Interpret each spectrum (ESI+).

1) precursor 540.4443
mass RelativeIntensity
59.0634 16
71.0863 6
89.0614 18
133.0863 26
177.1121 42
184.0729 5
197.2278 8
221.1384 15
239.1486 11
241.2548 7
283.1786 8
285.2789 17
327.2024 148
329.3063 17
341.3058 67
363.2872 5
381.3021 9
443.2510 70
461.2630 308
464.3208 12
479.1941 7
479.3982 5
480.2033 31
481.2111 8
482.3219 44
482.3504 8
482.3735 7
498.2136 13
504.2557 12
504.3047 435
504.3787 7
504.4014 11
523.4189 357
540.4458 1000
Tentative composition C28H62NO8+. This scan alone may not settle the call. Retention 152 s.

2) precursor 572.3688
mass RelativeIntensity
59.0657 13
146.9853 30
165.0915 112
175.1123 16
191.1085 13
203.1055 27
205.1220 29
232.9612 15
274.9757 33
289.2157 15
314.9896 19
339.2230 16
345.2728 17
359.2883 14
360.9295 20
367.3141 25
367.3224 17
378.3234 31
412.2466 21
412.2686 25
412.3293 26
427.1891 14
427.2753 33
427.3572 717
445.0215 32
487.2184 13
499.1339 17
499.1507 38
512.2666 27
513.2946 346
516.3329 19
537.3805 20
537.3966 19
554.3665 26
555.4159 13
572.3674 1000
Tentative composition C28H56NNaO7P+. (p = 0.52). Retention 155 s.
Peak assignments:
146.9853: C4H4O4P+
165.0915: C10H13O2+
205.1220: C13H17O2+
513.2946: C25H47NaO7P+ (C3H9N lost)
572.3674: precursor

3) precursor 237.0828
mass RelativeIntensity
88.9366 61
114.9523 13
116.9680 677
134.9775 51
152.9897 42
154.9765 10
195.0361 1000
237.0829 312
Probably not a sample metabolite as such: calcium adduct ion, CaC8H21O3S+. (p = 0.93). Retention 156 s.

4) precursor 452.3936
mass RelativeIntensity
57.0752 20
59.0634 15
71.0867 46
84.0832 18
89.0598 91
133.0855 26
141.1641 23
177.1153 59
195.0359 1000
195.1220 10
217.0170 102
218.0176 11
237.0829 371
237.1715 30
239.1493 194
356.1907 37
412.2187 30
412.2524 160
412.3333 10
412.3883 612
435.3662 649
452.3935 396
Tentative composition C24H54NO6+. This scan alone may not settle the call. Some main peaks are unassigned, so the spectrum may be mixed. Retention 156 s.

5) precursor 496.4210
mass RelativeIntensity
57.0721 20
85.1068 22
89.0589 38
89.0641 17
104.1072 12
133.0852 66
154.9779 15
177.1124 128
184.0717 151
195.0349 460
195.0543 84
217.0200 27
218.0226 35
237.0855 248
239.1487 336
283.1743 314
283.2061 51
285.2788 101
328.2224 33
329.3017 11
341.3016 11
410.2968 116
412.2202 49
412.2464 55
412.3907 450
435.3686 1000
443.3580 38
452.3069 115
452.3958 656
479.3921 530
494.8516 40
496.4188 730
Likely formula C26H54O7 ([M+NH4]+, ion C26H58NO7+). This scan alone may not settle the call. (p = 0.89). Retention 156 s.
Peak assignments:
239.1487: C10H23O6+
283.1743: C12H27O7+
435.3686: C24H51O6+ (C2H7NO lost)
479.3921: C26H55O7+ (NH3 lost)
496.4188: precursor
Ranked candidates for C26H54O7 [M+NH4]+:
0.30 3,6,9,12,15,18-Hexaoxadotriacontan-1-ol, CCCCCCCCCCCCCCOCCOCCOCCOCCOCCOCCO
0.05 CCCCCCCCCCCCC(C)OCCOCCOCCOCCOCCOCCO (in silico)
0.65 not listed

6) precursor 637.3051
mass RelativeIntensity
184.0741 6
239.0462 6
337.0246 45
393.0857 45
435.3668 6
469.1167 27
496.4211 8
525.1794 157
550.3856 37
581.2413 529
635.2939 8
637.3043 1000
Tentative composition C33H51O8P2+. Another ion of the same compound would help confirm this. (p = 0.76). Retention 157 s.
Peak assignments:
393.0857: C15H23O8P2+
469.1167: C21H27O8P2+
525.1794: C25H35O8P2+
581.2413: C29H43O8P2+ (C4H8 lost)
637.3043: precursor

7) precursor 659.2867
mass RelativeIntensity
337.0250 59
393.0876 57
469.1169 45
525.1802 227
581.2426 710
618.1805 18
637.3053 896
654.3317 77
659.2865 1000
Tentative composition C33H50NaO8P2+. (p = 0.66). Retention 157 s.
Ranked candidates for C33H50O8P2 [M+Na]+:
0.48 CC(C)(C)c1ccc(OP2(=O)OCC3(CO2)COP(=O)(Oc2ccc(C(C)(C)C)cc2C(C)(C)C)OC3)c(C(C)(C)C)c1
0.52 not listed

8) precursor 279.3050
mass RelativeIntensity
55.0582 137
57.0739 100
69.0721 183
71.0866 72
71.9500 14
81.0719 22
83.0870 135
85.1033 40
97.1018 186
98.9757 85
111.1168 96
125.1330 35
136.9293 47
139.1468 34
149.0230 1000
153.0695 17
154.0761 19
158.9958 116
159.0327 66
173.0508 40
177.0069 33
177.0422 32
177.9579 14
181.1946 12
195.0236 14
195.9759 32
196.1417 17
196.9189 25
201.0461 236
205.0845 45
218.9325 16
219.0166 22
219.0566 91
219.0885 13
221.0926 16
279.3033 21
The ion is C20H39+. Some main peaks are unassigned, so the spectrum may be mixed. Retention 159 s.

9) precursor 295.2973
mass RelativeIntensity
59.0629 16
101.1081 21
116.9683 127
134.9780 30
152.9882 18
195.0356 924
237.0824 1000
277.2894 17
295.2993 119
The ion is C20H39O+. May be an in-source fragment. Some main peaks are unassigned, so the spectrum may be mixed. Retention 164 s.

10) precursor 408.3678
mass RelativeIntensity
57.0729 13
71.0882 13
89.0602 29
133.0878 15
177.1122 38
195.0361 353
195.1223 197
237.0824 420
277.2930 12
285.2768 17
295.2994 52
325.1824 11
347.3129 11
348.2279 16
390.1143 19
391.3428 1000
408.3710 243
Likely formula C22H46O5 ([M+NH4]+, ion C22H50NO5+). (p = 0.79). Retention 165 s.
Peak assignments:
195.1223: C8H19O5+
295.2994: C20H39O+
391.3428: C22H47O5+ (NH3 lost)
408.3710: precursor
Ranked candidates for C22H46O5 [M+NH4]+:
0.46 2-[2-[2-(2-tetradecoxyethoxy)ethoxy]ethoxy]ethanol, CCCCCCCCCCCCCCOCCOCCOCCOCCO
0.54 not listed

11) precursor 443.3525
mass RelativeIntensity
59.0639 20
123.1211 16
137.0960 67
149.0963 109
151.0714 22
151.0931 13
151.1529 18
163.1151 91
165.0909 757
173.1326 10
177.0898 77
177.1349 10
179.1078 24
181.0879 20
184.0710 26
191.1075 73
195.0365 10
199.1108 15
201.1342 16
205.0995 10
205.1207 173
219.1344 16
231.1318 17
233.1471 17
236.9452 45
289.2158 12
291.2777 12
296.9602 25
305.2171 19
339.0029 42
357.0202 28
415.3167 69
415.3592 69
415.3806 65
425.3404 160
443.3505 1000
Tentative composition C29H47O3+. (p = 0.90). Retention 166 s.
Peak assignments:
137.0960: C9H13O+
149.0963: C10H13O+
165.0909: C10H13O2+
191.1075: C12H15O2+
415.3592: C28H47O2+ (CO lost)
425.3404: C29H45O2+ (H2O lost)
443.3505: precursor
Ranked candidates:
0.05 CC(C)=CCCC(C)=CCCC(C)=CCCC(C)(O)CCc1c(C)c(O)c(C)c(C)c1O as [M+H]+
0.05 13'-carboxy-alpha-tocopherol, Cc1c(C)c2c(c(C)c1O)CCC(C)(CCCC(C)CCCC(C)CCCC(C)C(=O)O)O2 as [M+H-H2O]+
0.90 not listed

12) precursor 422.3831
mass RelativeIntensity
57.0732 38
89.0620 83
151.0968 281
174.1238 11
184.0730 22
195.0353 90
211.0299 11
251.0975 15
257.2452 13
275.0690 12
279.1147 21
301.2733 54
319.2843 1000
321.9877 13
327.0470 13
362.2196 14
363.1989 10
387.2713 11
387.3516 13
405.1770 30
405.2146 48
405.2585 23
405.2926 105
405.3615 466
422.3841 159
Tentative composition C23H52NO5+. The call may need more than this one scan. (p = 0.65). Retention 169 s.
Peak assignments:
151.0968: C6H15O4+
319.2843: C18H39O4+
422.3841: precursor
Ranked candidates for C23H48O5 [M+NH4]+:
0.26 2-[2-[2-(2-pentadecoxyethoxy)ethoxy]ethoxy]ethanol, CCCCCCCCCCCCCCCOCCOCCOCCOCCO
0.74 not listed

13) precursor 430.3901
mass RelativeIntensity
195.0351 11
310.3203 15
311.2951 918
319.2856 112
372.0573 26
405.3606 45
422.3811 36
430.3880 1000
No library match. Ranked ion formulas (unconfirmed): C25H52NO4+ (62% of fragment height). Retention 170 s.

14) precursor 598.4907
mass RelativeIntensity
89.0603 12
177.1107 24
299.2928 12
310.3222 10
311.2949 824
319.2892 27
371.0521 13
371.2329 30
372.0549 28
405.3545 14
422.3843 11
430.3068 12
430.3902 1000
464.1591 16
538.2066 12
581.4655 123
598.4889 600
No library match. Ranked ion formulas (unconfirmed): C37H64N3O3+ (84% of fragment height). Neutral losses: NH3 to 581.4655. Retention 170 s.

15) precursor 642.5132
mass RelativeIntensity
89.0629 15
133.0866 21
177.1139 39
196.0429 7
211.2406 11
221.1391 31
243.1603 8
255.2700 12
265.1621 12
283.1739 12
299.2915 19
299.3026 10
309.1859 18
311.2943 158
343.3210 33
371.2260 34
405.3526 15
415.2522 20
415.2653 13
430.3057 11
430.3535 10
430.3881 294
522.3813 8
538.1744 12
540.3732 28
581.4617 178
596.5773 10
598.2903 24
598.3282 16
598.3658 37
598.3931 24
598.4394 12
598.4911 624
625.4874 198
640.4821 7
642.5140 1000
Tentative composition C33H72NO10+. The call may need more than this one scan. Retention 170 s.

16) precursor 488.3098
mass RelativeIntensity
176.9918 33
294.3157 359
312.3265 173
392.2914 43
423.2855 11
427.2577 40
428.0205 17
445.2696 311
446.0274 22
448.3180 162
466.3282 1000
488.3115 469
Tentative composition C23H48NNaO6P+. (p = 0.75). Retention 172 s.
Peak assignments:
294.3157: C20H40N+
312.3265: C20H42NO+
392.2914: C20H43NO4P+ (C3H5NaO2 lost)
427.2577: C21H41NaO5P+ (C2H7NO lost)
445.2696: C21H43NaO6P+ (C2H5N lost)
488.3115: precursor

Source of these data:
Species: Rattus norvegicus
Preparation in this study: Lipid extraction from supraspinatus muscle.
Setting: right shoulder
Material: supraspinatus muscle
Time: 60 days after surgery
Health: rotator cuff tear
Study: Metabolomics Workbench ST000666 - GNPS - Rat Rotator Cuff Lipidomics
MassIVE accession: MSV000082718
